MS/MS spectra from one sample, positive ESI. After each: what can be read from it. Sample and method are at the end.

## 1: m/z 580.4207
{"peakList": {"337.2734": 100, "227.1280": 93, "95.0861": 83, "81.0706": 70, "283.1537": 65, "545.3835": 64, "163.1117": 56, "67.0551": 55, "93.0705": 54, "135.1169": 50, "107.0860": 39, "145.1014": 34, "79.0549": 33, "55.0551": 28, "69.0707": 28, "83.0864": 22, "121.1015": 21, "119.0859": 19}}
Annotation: Tentative composition C33H58NO7+. Energy setting: 27.5.
Annotated peaks: 55.0551: C4H7+; 67.0551: C5H7+; 69.0707: C5H9+; 79.0549: C6H7+; 81.0706: C6H9+; 83.0864: C6H11+; 93.0705: C7H9+; 95.0861: C7H11+; 107.0860: C8H11+; 119.0859: C9H11+; 121.1015: C9H13+; 135.1169: C10H15+; 145.1014: C11H13+; 163.1117: C11H15O+; 227.1280: C12H19O4+; 283.1537: C15H23O5+; 337.2734: C21H37O3+; 545.3835: C33H53O6+

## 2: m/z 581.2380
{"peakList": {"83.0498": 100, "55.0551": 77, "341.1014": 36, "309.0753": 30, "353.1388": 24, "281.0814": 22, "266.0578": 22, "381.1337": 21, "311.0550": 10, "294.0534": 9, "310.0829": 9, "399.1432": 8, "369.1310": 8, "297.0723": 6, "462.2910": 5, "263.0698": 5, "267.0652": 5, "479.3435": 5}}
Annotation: Tentative composition C32H37O10+. Energy setting: 27.5.
Annotated peaks: 55.0551: C4H7+; 83.0498: C5H7O+; 263.0698: C17H11O3+; 266.0578: C16H10O4+•; 267.0652: C16H11O4+; 281.0814: C17H13O4+; 311.0550: C17H11O6+; 353.1388: C21H21O5+; 381.1337: C22H21O6+; 399.1432: C22H23O7+

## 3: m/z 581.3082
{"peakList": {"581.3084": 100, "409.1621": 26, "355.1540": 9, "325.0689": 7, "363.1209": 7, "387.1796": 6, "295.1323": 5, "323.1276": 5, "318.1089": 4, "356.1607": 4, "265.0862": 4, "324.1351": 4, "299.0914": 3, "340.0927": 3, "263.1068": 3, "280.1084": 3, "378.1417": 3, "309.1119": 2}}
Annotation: Tentative composition C32H46NaO8+. Energy setting: 27.5.
Annotated peaks: 263.1068: C18H15O2+; 265.0862: C17H13O3+; 280.1084: C16H17NaO3+•; 299.0914: C17H15O5+; 309.1119: C19H17O4+; 318.1089: C15H19NaO6+•; 323.1276: C20H19O4+; 325.0689: C16H14NaO6+; 340.0927: C17H17NaO6+•; 355.1540: C21H23O5+; 356.1607: C19H25NaO5+•; 363.1209: C20H20NaO5+; 387.1796: C20H28NaO6+; 409.1621: C22H26NaO6+; 581.3084: C32H46NaO8+ (precursor)

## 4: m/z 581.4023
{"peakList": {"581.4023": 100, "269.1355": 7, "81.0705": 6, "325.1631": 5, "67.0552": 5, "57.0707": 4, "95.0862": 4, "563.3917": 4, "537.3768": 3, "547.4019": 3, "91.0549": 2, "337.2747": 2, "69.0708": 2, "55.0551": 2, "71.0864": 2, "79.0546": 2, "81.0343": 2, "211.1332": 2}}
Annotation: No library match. No formula scored well. Mass differences fit H2O to 563.3917. By mass alone: 79.0546 C6H7+. Energy setting: 27.5.

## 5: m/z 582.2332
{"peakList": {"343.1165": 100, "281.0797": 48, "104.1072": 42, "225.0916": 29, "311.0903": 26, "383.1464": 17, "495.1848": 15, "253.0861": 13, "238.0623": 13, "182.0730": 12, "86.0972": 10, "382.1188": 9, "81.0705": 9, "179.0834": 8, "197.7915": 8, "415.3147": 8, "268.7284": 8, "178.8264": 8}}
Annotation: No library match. No formula scored well. By mass alone: 104.1072 C5H14NO+, 81.0705 C6H9+. Commonly read as 104.1072 (choline), though other structures fit. Energy setting: 27.5.

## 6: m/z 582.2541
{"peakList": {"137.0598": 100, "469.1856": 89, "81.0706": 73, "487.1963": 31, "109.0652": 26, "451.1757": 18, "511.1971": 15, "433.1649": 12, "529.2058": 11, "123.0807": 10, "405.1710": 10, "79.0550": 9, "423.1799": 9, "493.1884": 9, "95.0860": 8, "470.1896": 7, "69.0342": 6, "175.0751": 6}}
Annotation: Tentative composition C28H40NO12+. Energy setting: 27.5.
Annotated peaks: 69.0342: C4H5O+; 79.0550: C6H7+; 81.0706: C6H9+; 95.0860: C7H11+; 109.0652: C7H9O+; 123.0807: C8H11O+; 137.0598: C8H9O2+; 175.0751: C11H11O2+; 405.1710: C25H25O5+; 423.1799: C25H27O6+; 433.1649: C26H25O6+; 451.1757: C26H27O7+; 469.1856: C26H29O8+; 487.1963: C26H31O9+; 511.1971: C28H31O9+

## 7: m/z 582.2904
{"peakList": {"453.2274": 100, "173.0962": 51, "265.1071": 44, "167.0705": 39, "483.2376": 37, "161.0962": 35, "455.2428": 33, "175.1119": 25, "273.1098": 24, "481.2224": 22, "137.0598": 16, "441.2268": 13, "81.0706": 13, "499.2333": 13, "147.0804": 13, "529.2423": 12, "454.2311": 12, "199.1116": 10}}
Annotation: Tentative composition C29H44NO11+. Energy setting: 27.5.
Annotated peaks: 81.0706: C6H9+; 137.0598: C8H9O2+; 147.0804: C10H11O+; 161.0962: C11H13O+; 167.0705: C9H11O3+; 173.0962: C12H13O+; 175.1119: C12H15O+; 199.1116: C14H15O+; 265.1071: C14H17O5+; 441.2268: C26H33O6+; 453.2274: C27H33O6+; 455.2428: C27H35O6+; 481.2224: C28H33O7+; 483.2376: C28H35O7+; 499.2333: C28H35O8+

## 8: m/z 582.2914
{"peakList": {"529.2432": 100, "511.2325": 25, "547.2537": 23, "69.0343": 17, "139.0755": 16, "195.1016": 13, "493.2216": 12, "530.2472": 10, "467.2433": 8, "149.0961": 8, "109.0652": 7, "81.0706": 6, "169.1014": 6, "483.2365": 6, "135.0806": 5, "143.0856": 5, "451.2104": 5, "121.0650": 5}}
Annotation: Likely formula C29H40O11 ([M+NH4]+, ion C29H44NO11+). Energy setting: 27.5.
Annotated peaks: 69.0343: C4H5O+; 81.0706: C6H9+; 109.0652: C7H9O+; 121.0650: C8H9O+; 135.0806: C9H11O+; 139.0755: C8H11O2+; 143.0856: C11H11+; 149.0961: C10H13O+; 169.1014: C13H13+; 195.1016: C11H15O3+; 467.2433: C28H35O6+; 493.2216: C29H33O7+; 511.2325: C29H35O8+; 529.2432: C29H37O9+; 547.2537: C29H39O10+

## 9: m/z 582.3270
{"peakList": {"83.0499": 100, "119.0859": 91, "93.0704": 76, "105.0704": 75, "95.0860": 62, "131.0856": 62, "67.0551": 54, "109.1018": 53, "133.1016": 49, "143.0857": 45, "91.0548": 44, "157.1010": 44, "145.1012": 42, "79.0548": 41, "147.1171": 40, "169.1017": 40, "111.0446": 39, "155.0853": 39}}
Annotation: Tentative composition C30H48NO10+. Energy setting: 27.5.
Annotated peaks: 67.0551: C5H7+; 79.0548: C6H7+; 83.0499: C5H7O+; 91.0548: C7H7+; 93.0704: C7H9+; 95.0860: C7H11+; 105.0704: C8H9+; 109.1018: C8H13+; 111.0446: C6H7O2+; 119.0859: C9H11+; 131.0856: C10H11+; 133.1016: C10H13+; 143.0857: C11H11+; 145.1012: C11H13+; 147.1171: C11H15+; 155.0853: C12H11+; 157.1010: C12H13+; 169.1017: C13H13+

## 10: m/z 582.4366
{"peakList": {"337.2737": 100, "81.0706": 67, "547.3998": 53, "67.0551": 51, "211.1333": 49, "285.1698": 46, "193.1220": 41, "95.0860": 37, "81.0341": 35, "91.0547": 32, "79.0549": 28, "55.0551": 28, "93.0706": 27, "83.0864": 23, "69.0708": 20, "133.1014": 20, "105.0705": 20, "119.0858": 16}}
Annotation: Tentative composition C33H60NO7+. Energy setting: 27.5.
Annotated peaks: 55.0551: C4H7+; 67.0551: C5H7+; 69.0708: C5H9+; 79.0549: C6H7+; 81.0341: C5H5O+; 81.0706: C6H9+; 83.0864: C6H11+; 91.0547: C7H7+; 93.0706: C7H9+; 95.0860: C7H11+; 105.0705: C8H9+; 119.0858: C9H11+; 133.1014: C10H13+; 193.1220: C12H17O2+; 211.1333: C12H19O3+; 285.1698: C15H25O5+; 337.2737: C21H37O3+; 547.3998: C33H55O6+

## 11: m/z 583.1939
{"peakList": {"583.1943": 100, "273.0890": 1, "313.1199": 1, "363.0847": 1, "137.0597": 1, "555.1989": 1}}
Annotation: Tentative composition C32H32NaO9+. Energy setting: 27.5.
Annotated peaks: 137.0597: C8H9O2+; 273.0890: C17H14NaO2+; 313.1199: C20H18NaO2+; 363.0847: C19H16NaO6+; 555.1989: C31H32NaO8+; 583.1943: C32H32NaO9+ (precursor)
Candidates for C32H32O9 [M+Na]+, with the chance of each: CCOC(c1ccc(O)c(OC)c1)C1c2cc(O)cc(O)c2C(c2ccc(O)c(OC)c2)C1c1cc(O)cc(O)c1 10%; not listed 90%

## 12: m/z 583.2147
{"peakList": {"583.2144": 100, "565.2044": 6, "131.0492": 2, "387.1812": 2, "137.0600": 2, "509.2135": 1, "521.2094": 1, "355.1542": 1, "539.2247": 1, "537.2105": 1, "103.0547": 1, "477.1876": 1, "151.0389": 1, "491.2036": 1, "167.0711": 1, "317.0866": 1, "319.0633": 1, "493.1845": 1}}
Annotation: Likely formula C29H36O11 ([M+Na]+, ion C29H36NaO11+). Energy setting: 27.5.
Annotated peaks: 103.0547: C8H7+; 131.0492: C9H7O+; 137.0600: C8H9O2+; 151.0389: C8H7O3+; 167.0711: C9H11O3+; 317.0866: C13H17O9+; 319.0633: C10H16NaO10+; 355.1542: C21H23O5+; 387.1812: C22H27O6+; 491.2036: C27H32NaO7+; 493.1845: C26H30NaO8+; 537.2105: C28H34NaO9+; 539.2247: C28H36NaO9+; 565.2044: C29H34NaO10+; 583.2144: C29H36NaO11+ (precursor)

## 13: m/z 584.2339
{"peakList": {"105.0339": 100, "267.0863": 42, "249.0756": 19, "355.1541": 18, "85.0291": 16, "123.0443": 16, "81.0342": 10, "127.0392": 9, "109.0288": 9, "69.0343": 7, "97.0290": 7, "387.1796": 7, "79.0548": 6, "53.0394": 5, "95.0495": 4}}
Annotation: Likely formula C27H34O13 ([M+NH4]+, ion C27H38NO13+). Energy setting: 27.5.
Annotated peaks: 53.0394: C4H5+; 69.0343: C4H5O+; 79.0548: C6H7+; 81.0342: C5H5O+; 85.0291: C4H5O2+; 95.0495: C6H7O+; 97.0290: C5H5O2+; 105.0339: C7H5O+; 109.0288: C6H5O2+; 123.0443: C7H7O2+; 127.0392: C6H7O3+; 249.0756: C13H13O5+; 267.0863: C13H15O6+; 355.1541: C21H23O5+

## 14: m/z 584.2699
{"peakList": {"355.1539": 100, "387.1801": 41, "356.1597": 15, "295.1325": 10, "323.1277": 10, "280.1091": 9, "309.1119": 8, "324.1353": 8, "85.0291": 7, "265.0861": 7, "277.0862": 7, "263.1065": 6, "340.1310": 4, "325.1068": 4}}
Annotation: Likely formula C28H38O12 ([M+NH4]+, ion C28H42NO12+). Much of the strong signal is not assigned to this ion. Energy setting: 27.5.

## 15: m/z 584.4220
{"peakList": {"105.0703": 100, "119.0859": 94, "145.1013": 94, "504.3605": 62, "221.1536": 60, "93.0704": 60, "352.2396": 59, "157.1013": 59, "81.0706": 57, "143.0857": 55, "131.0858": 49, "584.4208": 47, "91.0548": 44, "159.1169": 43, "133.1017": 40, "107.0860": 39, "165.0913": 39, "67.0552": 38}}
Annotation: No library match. No formula scored well. By mass alone: 165.0913 C10H13O2+, 159.1169 C12H15+, 157.1013 C12H13+, 145.1013 C11H13+, 143.0857 C11H11+, 133.1017 C10H13+, 131.0858 C10H11+, 119.0859 C9H11+, 107.0860 C8H11+, 105.0703 C8H9+, 93.0704 C7H9+, 91.0548 C7H7+. Commonly read as 91.0548 (benzyl or tropylium), though other structures fit. Energy setting: 27.5.

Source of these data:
Study organism: Schisandra chinensis
Acquired on: Q Exactive
Project: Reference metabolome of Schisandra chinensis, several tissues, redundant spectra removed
